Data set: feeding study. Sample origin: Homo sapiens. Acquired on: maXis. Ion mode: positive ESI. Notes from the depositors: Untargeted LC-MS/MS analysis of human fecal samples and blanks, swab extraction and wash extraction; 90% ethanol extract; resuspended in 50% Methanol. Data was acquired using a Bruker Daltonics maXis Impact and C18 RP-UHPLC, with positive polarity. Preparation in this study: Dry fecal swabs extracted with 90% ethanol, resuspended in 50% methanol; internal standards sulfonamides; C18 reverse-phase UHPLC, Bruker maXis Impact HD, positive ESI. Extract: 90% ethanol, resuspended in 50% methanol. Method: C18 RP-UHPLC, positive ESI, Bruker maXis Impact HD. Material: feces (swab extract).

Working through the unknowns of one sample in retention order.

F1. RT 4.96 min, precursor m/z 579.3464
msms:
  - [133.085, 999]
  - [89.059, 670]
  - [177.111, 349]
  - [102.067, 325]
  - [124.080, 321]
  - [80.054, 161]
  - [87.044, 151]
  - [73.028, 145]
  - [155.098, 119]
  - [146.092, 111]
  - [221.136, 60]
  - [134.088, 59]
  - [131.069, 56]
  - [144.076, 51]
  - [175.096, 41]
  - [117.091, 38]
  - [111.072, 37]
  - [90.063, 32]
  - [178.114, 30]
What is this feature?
By mass alone: 144.076 C5H10N3O2+, 89.059 C4H9O2+, 87.044 C4H7O2+, 73.028 C3H5O2+. Formula: undetermined. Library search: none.

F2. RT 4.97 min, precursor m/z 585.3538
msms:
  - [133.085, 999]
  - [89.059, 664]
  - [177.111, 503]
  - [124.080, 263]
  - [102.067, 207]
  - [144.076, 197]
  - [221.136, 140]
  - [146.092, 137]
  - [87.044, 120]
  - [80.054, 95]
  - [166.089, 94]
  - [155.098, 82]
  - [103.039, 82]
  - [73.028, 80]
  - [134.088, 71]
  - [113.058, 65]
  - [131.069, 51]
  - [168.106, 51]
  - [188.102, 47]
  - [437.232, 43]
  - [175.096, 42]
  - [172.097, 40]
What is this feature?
By mass alone: 144.076 C5H10N3O2+, 103.039 C4H7O3+, 89.059 C4H9O2+, 87.044 C4H7O2+, 73.028 C3H5O2+. Formula: undetermined. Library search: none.

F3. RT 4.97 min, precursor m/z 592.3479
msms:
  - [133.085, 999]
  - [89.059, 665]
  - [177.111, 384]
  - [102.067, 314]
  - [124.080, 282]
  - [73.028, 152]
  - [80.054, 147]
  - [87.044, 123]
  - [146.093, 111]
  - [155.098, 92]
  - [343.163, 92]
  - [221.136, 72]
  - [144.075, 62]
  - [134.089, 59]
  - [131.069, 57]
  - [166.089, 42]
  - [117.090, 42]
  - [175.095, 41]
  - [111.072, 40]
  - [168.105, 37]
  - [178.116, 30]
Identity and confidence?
By mass alone: 89.059 C4H9O2+, 87.044 C4H7O2+, 73.028 C3H5O2+. Formula: undetermined. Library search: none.

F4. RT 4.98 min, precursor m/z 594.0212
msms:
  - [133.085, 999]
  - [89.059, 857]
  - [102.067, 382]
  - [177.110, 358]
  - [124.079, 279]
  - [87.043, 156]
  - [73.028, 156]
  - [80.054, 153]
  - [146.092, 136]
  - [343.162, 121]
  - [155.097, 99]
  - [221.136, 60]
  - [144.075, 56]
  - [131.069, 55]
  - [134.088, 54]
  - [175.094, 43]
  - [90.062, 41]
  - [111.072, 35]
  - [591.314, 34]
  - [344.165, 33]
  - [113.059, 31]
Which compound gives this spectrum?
By mass alone: 89.059 C4H9O2+, 87.043 C4H7O2+, 73.028 C3H5O2+. Formula: undetermined. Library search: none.

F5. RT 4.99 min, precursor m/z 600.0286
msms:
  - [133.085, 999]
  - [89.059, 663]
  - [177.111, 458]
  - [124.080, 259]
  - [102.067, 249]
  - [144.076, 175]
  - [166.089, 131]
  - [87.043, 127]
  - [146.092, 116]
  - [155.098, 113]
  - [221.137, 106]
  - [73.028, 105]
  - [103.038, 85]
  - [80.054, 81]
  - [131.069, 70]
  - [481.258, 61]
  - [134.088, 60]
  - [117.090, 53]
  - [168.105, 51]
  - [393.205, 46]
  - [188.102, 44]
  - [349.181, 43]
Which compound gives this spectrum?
By mass alone: 103.038 C4H7O3+, 89.059 C4H9O2+, 87.043 C4H7O2+, 73.028 C3H5O2+. Formula: undetermined. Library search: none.

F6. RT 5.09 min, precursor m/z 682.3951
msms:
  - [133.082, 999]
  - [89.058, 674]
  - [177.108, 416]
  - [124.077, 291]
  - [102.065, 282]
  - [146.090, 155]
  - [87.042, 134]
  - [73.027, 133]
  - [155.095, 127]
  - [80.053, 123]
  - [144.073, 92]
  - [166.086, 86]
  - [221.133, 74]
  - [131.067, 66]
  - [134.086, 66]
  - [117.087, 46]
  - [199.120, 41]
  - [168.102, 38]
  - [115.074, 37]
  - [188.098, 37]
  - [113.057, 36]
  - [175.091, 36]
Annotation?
By mass alone: 124.077 C7H10NO+, 102.065 C3H8N3O+. Formula: undetermined. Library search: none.

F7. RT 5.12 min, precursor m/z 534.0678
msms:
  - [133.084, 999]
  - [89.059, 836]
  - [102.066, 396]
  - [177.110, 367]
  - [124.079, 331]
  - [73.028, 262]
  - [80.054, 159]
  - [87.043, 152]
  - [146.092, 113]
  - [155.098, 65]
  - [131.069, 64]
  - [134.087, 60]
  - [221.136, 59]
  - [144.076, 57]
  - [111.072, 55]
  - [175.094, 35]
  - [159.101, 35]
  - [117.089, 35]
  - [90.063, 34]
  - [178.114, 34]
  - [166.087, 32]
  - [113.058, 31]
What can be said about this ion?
By mass alone: 89.059 C4H9O2+, 87.043 C4H7O2+, 73.028 C3H5O2+. Formula: undetermined. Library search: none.

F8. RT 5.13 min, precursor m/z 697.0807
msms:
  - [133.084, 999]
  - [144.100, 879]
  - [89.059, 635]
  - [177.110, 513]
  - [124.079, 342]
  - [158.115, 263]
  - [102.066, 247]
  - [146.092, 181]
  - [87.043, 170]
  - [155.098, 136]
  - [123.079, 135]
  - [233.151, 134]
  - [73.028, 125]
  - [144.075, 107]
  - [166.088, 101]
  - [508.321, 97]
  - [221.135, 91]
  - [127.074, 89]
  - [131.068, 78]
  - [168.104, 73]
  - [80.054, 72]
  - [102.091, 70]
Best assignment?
By mass alone: 89.059 C4H9O2+, 87.043 C4H7O2+, 73.028 C3H5O2+. Formula: undetermined. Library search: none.

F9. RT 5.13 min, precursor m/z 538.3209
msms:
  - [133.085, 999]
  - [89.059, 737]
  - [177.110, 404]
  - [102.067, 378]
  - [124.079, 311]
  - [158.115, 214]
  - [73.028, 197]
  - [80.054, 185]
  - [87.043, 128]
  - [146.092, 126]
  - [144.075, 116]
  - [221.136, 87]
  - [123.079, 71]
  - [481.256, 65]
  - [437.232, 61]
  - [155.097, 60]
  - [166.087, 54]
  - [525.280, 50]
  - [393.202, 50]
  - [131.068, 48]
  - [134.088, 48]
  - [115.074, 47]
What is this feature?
By mass alone: 146.092 C5H12N3O2+, 89.059 C4H9O2+, 87.043 C4H7O2+, 73.028 C3H5O2+. Formula: undetermined. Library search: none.

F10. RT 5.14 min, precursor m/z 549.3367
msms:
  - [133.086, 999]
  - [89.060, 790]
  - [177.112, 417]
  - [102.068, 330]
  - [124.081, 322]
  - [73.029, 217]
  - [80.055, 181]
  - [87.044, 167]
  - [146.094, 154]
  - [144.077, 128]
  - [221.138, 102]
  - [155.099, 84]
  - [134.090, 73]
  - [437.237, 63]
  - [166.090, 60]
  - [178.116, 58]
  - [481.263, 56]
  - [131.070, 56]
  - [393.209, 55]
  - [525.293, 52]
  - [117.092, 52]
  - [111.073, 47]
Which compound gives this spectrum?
By mass alone: 89.060 C4H9O2+, 87.044 C4H7O2+, 73.029 C3H5O2+. Formula: undetermined. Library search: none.

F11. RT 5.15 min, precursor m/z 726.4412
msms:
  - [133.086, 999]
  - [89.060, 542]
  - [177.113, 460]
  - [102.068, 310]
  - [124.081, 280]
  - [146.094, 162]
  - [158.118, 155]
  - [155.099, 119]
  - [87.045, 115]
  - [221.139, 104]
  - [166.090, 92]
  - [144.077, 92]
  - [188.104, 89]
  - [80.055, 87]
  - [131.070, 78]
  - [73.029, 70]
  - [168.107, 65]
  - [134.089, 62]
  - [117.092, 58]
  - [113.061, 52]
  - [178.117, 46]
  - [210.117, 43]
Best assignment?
By mass alone: 89.060 C4H9O2+, 87.045 C4H7O2+, 73.029 C3H5O2+. Formula: undetermined. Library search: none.

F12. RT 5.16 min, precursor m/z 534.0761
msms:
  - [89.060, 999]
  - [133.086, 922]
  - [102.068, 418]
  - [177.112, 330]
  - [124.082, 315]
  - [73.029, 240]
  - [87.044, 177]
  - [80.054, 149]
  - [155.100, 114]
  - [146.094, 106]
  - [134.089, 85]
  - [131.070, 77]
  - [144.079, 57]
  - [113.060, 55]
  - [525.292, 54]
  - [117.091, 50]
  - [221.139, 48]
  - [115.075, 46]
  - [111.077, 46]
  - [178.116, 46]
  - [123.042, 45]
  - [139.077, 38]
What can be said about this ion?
By mass alone: 89.060 C4H9O2+, 87.044 C4H7O2+, 73.029 C3H5O2+. Formula: undetermined. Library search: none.

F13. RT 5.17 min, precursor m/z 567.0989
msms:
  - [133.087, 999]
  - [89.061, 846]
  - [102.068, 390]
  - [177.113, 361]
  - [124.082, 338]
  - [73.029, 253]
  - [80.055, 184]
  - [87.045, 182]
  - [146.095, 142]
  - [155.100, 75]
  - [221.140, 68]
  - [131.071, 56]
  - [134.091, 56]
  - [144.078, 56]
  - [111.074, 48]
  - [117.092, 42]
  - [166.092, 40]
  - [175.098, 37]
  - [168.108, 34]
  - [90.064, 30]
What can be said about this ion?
By mass alone: 89.061 C4H9O2+, 87.045 C4H7O2+, 73.029 C3H5O2+. Formula: undetermined. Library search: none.

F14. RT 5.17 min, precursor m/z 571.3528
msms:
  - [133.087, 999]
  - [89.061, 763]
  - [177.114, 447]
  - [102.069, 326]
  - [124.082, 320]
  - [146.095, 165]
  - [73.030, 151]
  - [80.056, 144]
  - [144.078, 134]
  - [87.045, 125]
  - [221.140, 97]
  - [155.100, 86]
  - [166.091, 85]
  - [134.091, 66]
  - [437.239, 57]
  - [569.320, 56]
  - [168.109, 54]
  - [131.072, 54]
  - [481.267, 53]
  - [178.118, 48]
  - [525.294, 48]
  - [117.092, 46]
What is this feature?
By mass alone: 89.061 C4H9O2+, 87.045 C4H7O2+, 73.030 C3H5O2+. Formula: undetermined. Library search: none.

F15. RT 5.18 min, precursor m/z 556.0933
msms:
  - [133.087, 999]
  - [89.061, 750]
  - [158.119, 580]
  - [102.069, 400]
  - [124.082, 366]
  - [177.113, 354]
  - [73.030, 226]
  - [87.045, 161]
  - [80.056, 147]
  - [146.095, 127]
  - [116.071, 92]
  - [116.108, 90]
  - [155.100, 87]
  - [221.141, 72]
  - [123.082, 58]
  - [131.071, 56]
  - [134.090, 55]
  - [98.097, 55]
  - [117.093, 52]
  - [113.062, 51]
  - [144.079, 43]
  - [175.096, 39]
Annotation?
By mass alone: 158.119 C8H16NO2+, 117.093 C6H13O2+, 116.071 C5H10NO2+, 98.097 C6H12N+, 89.061 C4H9O2+, 87.045 C4H7O2+, 73.030 C3H5O2+. Formula: undetermined. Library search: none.

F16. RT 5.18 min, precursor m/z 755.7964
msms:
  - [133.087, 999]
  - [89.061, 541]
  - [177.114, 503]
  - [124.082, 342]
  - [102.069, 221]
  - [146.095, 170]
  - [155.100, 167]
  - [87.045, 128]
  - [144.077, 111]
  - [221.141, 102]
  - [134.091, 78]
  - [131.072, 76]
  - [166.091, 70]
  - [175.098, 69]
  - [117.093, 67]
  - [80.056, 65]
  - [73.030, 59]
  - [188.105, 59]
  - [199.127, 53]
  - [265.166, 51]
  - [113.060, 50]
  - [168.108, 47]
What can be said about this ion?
By mass alone: 117.093 C6H13O2+, 89.061 C4H9O2+, 87.045 C4H7O2+, 73.030 C3H5O2+. Formula: undetermined. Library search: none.

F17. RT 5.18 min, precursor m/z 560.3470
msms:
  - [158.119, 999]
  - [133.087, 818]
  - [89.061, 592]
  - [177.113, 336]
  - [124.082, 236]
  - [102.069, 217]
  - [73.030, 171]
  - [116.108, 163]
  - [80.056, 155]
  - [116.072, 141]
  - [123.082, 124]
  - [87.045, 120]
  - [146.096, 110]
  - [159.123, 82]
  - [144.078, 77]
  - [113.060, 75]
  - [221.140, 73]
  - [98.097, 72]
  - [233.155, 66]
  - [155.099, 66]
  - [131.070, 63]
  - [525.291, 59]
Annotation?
Tentative composition C28H50NO10+. The call may need more than this one scan. (p = 0.54)

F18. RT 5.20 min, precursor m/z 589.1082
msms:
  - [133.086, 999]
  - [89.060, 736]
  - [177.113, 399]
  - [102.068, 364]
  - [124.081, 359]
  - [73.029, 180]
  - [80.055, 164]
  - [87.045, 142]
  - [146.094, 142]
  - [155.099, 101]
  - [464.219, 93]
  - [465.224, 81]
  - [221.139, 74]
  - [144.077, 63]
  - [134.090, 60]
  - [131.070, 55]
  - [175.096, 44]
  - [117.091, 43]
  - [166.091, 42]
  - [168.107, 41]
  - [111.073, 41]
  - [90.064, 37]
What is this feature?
By mass alone: 89.060 C4H9O2+, 87.045 C4H7O2+, 73.029 C3H5O2+. Formula: undetermined. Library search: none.

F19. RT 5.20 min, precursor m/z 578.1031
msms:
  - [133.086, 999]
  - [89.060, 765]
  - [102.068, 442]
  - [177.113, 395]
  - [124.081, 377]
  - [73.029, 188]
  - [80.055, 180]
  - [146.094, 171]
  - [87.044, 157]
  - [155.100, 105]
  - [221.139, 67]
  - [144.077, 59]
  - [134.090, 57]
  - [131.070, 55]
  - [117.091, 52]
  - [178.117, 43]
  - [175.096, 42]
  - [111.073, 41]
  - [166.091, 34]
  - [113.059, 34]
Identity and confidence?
By mass alone: 89.060 C4H9O2+, 87.044 C4H7O2+, 73.029 C3H5O2+. Formula: undetermined. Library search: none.

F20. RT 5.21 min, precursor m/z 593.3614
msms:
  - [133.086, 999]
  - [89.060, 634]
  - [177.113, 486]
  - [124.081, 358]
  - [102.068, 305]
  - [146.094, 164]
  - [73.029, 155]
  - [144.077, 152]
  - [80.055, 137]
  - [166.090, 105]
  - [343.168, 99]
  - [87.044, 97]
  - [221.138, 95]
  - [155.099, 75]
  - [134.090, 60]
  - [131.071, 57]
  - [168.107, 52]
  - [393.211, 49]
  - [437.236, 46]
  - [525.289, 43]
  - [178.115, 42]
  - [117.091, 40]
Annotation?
By mass alone: 89.060 C4H9O2+, 87.044 C4H7O2+, 73.029 C3H5O2+. Formula: undetermined. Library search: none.

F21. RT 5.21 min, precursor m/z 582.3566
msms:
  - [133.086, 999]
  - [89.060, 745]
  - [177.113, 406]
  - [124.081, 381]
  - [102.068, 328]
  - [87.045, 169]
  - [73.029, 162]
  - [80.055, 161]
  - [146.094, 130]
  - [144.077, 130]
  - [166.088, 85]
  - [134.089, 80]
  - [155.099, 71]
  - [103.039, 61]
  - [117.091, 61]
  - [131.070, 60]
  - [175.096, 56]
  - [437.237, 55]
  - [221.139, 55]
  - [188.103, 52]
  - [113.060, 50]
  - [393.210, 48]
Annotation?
By mass alone: 103.039 C4H7O3+, 89.060 C4H9O2+, 87.045 C4H7O2+, 73.029 C3H5O2+. Formula: undetermined. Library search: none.

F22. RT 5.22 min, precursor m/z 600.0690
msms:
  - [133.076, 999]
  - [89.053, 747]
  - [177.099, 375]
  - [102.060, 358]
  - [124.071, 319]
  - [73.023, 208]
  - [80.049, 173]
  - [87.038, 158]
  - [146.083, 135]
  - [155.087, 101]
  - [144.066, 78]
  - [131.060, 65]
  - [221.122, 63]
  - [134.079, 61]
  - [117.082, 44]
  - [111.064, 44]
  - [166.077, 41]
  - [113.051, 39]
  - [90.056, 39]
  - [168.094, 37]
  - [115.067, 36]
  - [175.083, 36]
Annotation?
By mass alone: 155.087 C12H11+, 144.066 C6H10NO3+. Formula: undetermined. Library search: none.
